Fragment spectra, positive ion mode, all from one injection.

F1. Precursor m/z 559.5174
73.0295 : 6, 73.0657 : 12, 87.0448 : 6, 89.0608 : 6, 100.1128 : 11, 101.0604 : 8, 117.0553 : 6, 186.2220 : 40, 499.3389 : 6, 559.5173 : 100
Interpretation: Low-mass fragments fit 117.0553 C5H9O3+, 101.0604 C5H9O2+, 100.1128 C6H14N+, 89.0608 C4H9O2+, 87.0448 C4H7O2+, 73.0657 C4H9O+, 73.0295 C3H5O2+. Often a marker: 89.0608 (polyethylene glycol unit); isomers are possible. Observed at 14.5 min.

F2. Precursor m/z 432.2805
71.0865 : 12 C5H11+, 89.0606 : 100 C4H9O2+, 95.0862 : 12 C7H11+, 100.1128 : 17, 101.0603 : 15 C5H9O2+, 115.0758 : 36 C6H11O2+, 133.0863 : 53 C6H13O3+, 143.0702 : 11, 311.2948 : 14, 395.2745 : 12
Interpretation: [M+NH4]+ of C18H38O10; probably Nonaethylene glycol, OCCOCCOCCOCCOCCOCCOCCOCCOCCO or a near isomer. Class: Organooxygen compounds. Estimated probability 0.76. Observed at 14.5 min.
Possible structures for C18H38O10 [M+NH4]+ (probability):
0.41 Nonaethylene glycol, OCCOCCOCCOCCOCCOCCOCCOCCOCCO
0.59 none of these

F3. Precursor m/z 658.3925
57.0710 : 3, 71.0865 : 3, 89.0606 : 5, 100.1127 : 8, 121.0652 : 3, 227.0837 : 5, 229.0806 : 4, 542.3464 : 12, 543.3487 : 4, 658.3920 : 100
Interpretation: Low-mass fragments fit 100.1127 C6H14N+, 89.0606 C4H9O2+, 71.0865 C5H11+, 57.0710 C4H9+. Often a marker: 89.0606 (polyethylene glycol unit); isomers are possible. Ranked ion formulas (unconfirmed): C30H61NO12P+ (score 0.12, explains 100%). Observed at 14.5 min.

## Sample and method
Species: Fusarium fujikuroi
Acquired on: Q Exactive
Study design: Fusarium fujikuroi was grown in high- or low-nitrogen ICI medium, with or without conditioned medium from Ralstonia solanacearum GMI1000 or its ralsolamycin-deficient ΔrmyA mutant. The study asks how the bacterial lipopeptide ralsolamycin changes fungal secondary metabolite production.
Medium: high-nitrogen ICI medium (60 mM NH4NO3)
Material: culture extract
Treatment: conditioned medium of R. solanacearum ΔrmyA mutant (no ralsolamycin)
Project: Fusarium
Keywords: Co-Culture 10% ICI 100% ICI
MassIVE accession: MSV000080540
